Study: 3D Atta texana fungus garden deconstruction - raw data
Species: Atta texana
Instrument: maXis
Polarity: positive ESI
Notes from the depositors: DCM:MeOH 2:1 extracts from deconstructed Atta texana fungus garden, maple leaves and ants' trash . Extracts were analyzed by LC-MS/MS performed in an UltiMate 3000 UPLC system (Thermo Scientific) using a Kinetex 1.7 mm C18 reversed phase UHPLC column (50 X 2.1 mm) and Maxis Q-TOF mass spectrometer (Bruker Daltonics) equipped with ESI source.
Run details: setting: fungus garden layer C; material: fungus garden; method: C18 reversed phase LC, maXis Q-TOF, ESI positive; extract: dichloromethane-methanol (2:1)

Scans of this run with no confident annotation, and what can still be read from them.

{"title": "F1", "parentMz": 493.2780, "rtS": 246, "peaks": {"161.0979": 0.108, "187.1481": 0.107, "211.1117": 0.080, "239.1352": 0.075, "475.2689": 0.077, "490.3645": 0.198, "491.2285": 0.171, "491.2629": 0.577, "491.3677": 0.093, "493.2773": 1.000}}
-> Ion formula probably C25H42NaO8+. A better scan would help confirm this.

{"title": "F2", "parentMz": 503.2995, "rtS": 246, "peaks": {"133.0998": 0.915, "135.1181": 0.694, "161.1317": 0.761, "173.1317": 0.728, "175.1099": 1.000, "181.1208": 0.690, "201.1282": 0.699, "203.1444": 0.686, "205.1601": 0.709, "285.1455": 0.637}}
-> Composition C29H43O7+; not identified further. A better scan would help confirm this.

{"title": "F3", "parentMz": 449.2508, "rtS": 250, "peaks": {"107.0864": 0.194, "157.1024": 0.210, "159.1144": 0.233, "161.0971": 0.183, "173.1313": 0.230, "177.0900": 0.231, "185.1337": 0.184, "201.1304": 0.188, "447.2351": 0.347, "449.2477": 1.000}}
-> Ion formula probably C23H38NaO7+. A better scan would help confirm this. Confidence 0.74.
Annotated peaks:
  449.2477 = precursor
  177.0900 = C11H13O2+
  173.1313 = C13H17+

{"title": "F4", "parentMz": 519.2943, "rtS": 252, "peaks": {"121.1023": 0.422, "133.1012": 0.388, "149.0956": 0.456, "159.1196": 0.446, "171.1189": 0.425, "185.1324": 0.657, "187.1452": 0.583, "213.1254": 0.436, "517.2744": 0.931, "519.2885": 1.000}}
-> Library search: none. No formula scored well. Small ions: 133.1012 C10H13+.

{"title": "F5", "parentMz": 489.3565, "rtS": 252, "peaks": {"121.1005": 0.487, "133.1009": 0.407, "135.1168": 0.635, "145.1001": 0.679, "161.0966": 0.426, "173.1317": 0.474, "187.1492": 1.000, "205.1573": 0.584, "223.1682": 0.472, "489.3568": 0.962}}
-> Ion formula probably C30H49O5+. A better scan would help confirm this. Confidence 0.86.
Annotated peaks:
  489.3568 = precursor
  223.1682 = C14H23O2+
  173.1317 = C13H17+
  161.0966 = C11H13O+
  145.1001 = C11H13+
  135.1168 = C10H15+
  133.1009 = C10H13+
  121.1005 = C9H13+

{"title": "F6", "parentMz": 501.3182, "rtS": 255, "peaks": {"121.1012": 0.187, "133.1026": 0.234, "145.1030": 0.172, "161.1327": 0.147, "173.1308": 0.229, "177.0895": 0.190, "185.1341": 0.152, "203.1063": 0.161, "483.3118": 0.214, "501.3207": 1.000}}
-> Ion formula probably C30H45O6+. A better scan would help confirm this.

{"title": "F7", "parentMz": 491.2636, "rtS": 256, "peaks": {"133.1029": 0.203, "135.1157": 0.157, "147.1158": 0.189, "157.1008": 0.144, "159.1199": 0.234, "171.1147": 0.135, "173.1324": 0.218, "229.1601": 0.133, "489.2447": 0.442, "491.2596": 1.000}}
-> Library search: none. No formula scored well. Small ions: 173.1324 C13H17+, 157.1008 C12H13+.

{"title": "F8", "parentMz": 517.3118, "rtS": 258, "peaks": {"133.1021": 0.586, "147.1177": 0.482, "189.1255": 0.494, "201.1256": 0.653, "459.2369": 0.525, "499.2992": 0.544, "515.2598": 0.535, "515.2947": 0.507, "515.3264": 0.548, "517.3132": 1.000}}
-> Ion formula probably C28H46NaO7+. A better scan would help confirm this. Confidence 0.78.
Annotated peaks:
  517.3132 = precursor
  459.2369 = C24H36NaO7+ (C4H10 lost)
  201.1256 = C12H18NaO+
  189.1255 = C11H18NaO+

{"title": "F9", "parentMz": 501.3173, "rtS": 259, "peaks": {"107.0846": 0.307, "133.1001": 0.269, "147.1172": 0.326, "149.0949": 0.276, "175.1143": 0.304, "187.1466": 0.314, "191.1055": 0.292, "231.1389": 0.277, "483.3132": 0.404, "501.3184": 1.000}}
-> Composition C30H45O6+; not identified further. A better scan would help confirm this.

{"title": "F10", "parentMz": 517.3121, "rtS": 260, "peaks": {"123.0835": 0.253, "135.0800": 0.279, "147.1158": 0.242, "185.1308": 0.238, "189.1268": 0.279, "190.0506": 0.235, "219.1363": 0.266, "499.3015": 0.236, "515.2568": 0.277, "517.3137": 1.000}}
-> Ion formula probably C28H46NaO7+. Confidence 0.63.
Annotated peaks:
  517.3137 = precursor
  499.3015 = C28H44NaO6+ (H2O lost)
  219.1363 = C12H20NaO2+
  189.1268 = C13H17O+
  147.1158 = C11H15+
  135.0800 = C9H11O+

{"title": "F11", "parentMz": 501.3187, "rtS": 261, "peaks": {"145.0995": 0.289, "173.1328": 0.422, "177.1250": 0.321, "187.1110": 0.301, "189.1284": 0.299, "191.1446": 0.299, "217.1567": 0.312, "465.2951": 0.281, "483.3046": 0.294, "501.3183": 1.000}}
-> Ion formula probably C30H45O6+. Confidence 0.69.
Annotated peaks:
  501.3183 = precursor
  187.1110 = C13H15O+
  173.1328 = C13H17+

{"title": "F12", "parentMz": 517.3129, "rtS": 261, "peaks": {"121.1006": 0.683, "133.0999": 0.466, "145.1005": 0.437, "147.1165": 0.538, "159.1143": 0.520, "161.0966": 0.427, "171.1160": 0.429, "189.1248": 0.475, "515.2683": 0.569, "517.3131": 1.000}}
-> Ion formula probably C28H46NaO7+. A better scan would help confirm this. Confidence 0.80.
Annotated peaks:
  517.3131 = precursor
  189.1248 = C11H18NaO+
  171.1160 = C13H15+
  161.0966 = C11H13O+
  147.1165 = C11H15+
  145.1005 = C11H13+
  121.1006 = C9H13+

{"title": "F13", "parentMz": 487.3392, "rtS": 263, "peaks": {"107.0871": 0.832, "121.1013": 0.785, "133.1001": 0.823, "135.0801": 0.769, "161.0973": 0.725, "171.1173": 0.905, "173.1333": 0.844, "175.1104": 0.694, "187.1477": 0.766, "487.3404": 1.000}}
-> Ion formula probably C30H47O5+. Confidence 0.60.
Structure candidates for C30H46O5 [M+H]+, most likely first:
  11-Anhydro-16-oxoalisol A, CC(CC(O)C(O)C(C)(C)O)C1=C2C=CC3C4(C)CCC(=O)C(C)(C)C4CCC3(C)C2(C)CC1=O 0.21
  none of these 0.79
Annotated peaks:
  487.3404 = precursor
  187.1477 = C14H19+
  173.1333 = C13H17+
  171.1173 = C13H15+
  135.0801 = C9H11O+
  133.1001 = C10H13+
  121.1013 = C9H13+

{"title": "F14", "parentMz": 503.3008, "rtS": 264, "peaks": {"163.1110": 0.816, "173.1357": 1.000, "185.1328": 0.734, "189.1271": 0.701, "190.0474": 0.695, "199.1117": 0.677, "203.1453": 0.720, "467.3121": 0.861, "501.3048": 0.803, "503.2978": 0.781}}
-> Ion formula probably C29H43O7+.

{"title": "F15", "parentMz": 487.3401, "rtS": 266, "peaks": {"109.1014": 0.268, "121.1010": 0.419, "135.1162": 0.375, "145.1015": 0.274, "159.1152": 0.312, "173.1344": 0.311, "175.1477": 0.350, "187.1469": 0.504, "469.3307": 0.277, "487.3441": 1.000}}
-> Composition C30H47O5+; not identified further.
